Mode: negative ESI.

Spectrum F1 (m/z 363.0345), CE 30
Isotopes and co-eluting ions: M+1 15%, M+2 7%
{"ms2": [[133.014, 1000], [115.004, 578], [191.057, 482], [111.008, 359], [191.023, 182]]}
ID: By mass alone: 115.004 C4H3O4-, 111.008 C5H3O3-. No formula scored well. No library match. RT 0.6 min.

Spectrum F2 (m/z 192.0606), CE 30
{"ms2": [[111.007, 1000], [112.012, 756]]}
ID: Best ion formula, uncertain: C7H11O6-. What was isolated is the M+1 isotope of that ion. The spectrum may be mixed. RT 0.8 min.

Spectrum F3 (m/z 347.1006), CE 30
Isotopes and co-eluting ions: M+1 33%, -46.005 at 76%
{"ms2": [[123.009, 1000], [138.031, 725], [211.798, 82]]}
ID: Ion formula C14H19O10-; adduct and structure open. This scan alone may not settle the call. RT 1.0 min.

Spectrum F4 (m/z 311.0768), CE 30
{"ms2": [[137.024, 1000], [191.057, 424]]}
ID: Best ion formula, uncertain: C14H15O8-. RT 1.0 min.
Peaks: 191.057 C7H11O6-; 137.024 C7H5O3-

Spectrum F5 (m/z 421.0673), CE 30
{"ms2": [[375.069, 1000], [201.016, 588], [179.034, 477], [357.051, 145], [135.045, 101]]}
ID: Mass differences fit CH2O2 + H2O to 357.051. Tentative formulas, best first: C12H23O12P2- (100% of fragment height). Assuming C12H23O12P2-: fragments: 357.051 C11H19O9P2-, 201.016 C4H10O7P-, 179.034 C9H7O4-, 135.045 C8H7O2-. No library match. RT 1.4 min.

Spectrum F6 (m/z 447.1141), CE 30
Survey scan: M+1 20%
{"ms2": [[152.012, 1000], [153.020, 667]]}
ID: Ion C18H23O13-, likely [M-H]- of C18H24O13; structure open. RT 1.4 min.
Peaks: 153.020 C7H5O4-; 152.012 C7H4O4-•

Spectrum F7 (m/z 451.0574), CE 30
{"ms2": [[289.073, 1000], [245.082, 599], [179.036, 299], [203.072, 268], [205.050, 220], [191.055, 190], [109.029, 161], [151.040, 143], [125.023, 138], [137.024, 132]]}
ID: Tentative formulas, best first: C17H15N4O9S- (96% of fragment height). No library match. The spectrum may be mixed. RT 1.5 min.

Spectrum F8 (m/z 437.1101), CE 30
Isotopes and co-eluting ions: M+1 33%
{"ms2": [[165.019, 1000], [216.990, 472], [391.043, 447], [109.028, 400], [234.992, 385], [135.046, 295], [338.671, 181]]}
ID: No formula scored well. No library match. RT 1.6 min.

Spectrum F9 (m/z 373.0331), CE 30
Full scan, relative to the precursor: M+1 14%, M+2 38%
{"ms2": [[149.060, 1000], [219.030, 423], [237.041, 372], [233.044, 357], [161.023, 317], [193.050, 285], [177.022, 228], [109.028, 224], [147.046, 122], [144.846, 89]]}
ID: Tentative formulas, best first: C9H15ClN4O8P- (95% of fragment height). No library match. RT 1.6 min.

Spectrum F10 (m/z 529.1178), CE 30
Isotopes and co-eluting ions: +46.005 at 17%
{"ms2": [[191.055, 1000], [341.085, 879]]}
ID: Best ion formula, uncertain: C20H26NaO15-. Another ion of the same compound would help confirm this. RT 1.7 min.

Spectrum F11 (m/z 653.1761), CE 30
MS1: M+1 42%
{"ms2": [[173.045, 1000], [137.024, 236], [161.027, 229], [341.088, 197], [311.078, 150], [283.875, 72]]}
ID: Tentative formulas, best first: C26H37O17S- (91% of fragment height). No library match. RT 1.8 min.

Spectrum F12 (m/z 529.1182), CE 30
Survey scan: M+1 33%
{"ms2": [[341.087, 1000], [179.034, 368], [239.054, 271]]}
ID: Best ion formula, uncertain: C20H26NaO15-. Another ion of the same compound would help confirm this. RT 1.8 min.
Peaks: 341.087 C15H17O9-; 239.054 C9H12NaO6-

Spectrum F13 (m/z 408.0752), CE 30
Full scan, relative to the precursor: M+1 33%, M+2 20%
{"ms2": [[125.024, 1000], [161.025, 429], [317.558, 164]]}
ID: Ion C18H18NO8S-, likely [M-H]- of C18H19NO8S; structure open. This scan alone may not settle the call. RT 1.9 min.
Peaks: 125.024 C6H5O3-

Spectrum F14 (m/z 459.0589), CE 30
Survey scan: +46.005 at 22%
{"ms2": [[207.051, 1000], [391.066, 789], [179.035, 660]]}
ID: Best ion formula, uncertain: C21H15O12-. RT 2.3 min.
Peaks: 179.035 C9H7O4-

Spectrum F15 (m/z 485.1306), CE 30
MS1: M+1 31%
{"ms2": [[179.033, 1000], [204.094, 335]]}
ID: Ion formula C21H25O13-; adduct and structure open. This scan alone may not settle the call. RT 2.8 min.

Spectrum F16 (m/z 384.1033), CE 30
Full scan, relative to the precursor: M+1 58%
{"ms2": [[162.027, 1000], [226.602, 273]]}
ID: Best ion formula, uncertain: C17H19O10-. What was isolated is the M+1 isotope of that ion. RT 2.8 min.

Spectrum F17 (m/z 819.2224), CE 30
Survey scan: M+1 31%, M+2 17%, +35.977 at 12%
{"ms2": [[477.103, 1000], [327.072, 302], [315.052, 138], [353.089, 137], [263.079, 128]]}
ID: Best ion formula, uncertain: C34H43O23-. RT 3.6 min.
Peaks: 477.103 C22H21O12-; 353.089 C16H17O9-; 327.072 C14H15O9-; 315.052 C16H11O7-

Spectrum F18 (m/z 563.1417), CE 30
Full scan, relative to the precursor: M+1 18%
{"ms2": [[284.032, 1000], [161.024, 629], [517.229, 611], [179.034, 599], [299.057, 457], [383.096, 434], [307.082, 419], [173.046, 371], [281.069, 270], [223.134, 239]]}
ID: Best ion formula, uncertain: C26H27O14-. Another ion of the same compound would help confirm this. RT 3.7 min.
Peaks: 383.096 C17H19O10-; 307.082 C15H15O7-; 299.057 C16H11O6-; 284.032 C15H8O6-•; 223.134 C13H19O3-; 179.034 C9H7O4-; 173.046 C7H9O5-; 161.024 C9H5O3-

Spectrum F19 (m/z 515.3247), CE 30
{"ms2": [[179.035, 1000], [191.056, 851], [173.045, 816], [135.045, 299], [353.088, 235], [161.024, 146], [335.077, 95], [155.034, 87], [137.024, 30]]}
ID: Tentative formulas, best first: C24H51O9S- (78% of fragment height). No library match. The spectrum may be mixed. RT 3.8 min.

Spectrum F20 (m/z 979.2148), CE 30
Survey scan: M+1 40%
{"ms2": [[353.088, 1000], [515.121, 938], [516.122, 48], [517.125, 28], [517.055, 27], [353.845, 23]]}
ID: Best ion formula, uncertain: C46H43O24-. RT 3.9 min.
Peaks: 515.121 C25H23O12-; 353.088 C16H17O9-

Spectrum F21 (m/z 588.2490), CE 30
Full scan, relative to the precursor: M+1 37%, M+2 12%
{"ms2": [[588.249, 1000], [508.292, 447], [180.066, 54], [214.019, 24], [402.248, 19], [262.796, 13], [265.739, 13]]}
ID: Mass differences fit SO3 to 508.292. Tentative formulas, best first: C27H44NO9P2- (84% of fragment height). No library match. RT 4.0 min.

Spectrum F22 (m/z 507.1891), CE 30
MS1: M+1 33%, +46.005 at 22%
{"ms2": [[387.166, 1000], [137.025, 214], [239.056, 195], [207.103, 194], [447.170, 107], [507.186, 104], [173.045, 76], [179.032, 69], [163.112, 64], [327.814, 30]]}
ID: Best ion formula, uncertain: C25H31O11-. RT 4.0 min.
Peaks: 507.186 C25H31O11- (precursor); 387.166 C18H27O9-; 239.056 C11H11O6-; 207.103 C12H15O3-; 173.045 C7H9O5-; 163.112 C11H15O-; 137.025 C7H5O3-

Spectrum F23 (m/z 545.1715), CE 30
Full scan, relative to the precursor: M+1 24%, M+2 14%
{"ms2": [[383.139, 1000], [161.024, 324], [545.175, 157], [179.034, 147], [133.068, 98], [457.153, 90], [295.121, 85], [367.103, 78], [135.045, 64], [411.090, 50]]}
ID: Tentative formulas, best first: C25H29N4O8S- (95% of fragment height). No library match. RT 4.0 min.

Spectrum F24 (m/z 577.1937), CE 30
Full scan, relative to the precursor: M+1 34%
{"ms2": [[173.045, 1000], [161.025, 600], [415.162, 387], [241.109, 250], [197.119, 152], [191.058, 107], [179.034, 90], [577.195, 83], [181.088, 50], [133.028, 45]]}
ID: Best ion formula, uncertain: C28H33O13-. RT 4.1 min.
Peaks: 577.195 C28H33O13- (precursor); 415.162 C19H27O10-; 241.109 C12H17O5-; 197.119 C11H17O3-; 181.088 C10H13O3-; 179.034 C9H7O4-; 173.045 C7H9O5-; 161.025 C9H5O3-

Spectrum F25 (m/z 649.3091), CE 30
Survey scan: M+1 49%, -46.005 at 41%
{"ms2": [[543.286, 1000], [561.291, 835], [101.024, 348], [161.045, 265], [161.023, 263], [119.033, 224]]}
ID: Ion formula C30H49O15-; adduct and structure open. RT 4.2 min.

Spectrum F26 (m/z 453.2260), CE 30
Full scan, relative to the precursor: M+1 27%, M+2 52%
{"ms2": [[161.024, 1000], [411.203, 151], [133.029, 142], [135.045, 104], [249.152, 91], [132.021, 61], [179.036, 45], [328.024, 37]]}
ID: Tentative formulas, best first: C22H33N2O8- (94% of fragment height). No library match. RT 4.2 min.

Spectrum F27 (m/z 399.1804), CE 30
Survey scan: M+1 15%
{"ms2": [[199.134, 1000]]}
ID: Tentative formulas, best first: C17H28N4O5P- (86% of fragment height). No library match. RT 4.4 min.

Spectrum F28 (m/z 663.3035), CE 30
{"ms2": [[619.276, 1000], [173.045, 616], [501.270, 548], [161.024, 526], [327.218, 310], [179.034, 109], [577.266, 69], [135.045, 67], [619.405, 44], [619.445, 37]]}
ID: Ion C34H47O13-, likely [M-H]- of C34H48O13; structure open. The spectrum may be mixed. RT 4.4 min.
Peaks: 619.276 C32H43O12-; 577.266 C30H41O11-; 501.270 C25H41O10-; 327.218 C18H31O5-; 179.034 C9H7O4-; 173.045 C7H9O5-; 161.024 C9H5O3-; 135.045 C8H7O2-

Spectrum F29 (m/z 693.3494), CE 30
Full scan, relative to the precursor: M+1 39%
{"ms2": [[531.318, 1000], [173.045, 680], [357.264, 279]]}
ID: Best ion formula, uncertain: C36H53O13-. RT 4.7 min.
Peaks: 531.318 C27H47O10-; 357.264 C20H37O5-; 173.045 C7H9O5-

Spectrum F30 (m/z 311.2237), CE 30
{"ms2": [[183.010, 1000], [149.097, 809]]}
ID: Ion formula C18H31O4-; adduct and structure open. Much of the strong signal is not assigned to this ion. RT 5.7 min.

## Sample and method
Organism or sample type: Ipomoea batatas
Instrument: Shimadzu LCMS-9030
Preparation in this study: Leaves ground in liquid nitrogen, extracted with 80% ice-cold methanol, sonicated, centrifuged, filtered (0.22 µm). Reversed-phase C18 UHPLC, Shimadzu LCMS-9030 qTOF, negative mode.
Sample metadata: extract: 80% methanol; strain: Bellevue; material: leaves; method: reversed-phase C18, negative mode, Shimadzu LCMS-9030 qTOF; number: 3
Project: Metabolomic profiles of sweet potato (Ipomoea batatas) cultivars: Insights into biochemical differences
